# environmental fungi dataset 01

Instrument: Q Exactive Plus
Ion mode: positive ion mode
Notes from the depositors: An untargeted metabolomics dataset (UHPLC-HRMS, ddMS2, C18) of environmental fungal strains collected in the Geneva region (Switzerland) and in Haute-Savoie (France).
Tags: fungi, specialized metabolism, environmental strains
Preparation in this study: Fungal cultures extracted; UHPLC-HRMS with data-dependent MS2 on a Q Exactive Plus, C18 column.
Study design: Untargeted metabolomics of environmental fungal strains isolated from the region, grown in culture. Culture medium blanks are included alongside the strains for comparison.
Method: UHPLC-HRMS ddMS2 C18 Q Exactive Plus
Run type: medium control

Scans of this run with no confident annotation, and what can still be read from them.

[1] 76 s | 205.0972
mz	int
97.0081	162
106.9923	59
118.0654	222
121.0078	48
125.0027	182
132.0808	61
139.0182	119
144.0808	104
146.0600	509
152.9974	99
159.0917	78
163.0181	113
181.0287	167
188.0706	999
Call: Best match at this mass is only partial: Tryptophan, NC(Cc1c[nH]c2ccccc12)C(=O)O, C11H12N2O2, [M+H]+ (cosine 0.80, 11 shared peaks). No formula scored well.

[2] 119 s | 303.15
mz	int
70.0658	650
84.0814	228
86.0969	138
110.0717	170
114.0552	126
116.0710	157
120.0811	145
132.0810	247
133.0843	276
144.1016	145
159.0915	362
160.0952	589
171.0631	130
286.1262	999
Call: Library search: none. No formula scored well.

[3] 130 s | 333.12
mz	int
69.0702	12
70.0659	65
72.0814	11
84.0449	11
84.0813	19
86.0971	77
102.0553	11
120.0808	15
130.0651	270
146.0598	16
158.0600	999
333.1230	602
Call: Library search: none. No formula scored well.

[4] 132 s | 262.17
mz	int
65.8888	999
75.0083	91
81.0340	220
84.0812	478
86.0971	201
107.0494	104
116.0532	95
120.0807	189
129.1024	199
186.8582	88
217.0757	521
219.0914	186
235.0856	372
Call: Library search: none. No formula scored well.

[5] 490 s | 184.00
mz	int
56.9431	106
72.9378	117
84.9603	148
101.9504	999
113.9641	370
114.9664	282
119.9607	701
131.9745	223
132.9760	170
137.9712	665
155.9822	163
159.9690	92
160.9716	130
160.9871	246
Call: Likely inorganic or metal-containing ion. Confidence 0.80.
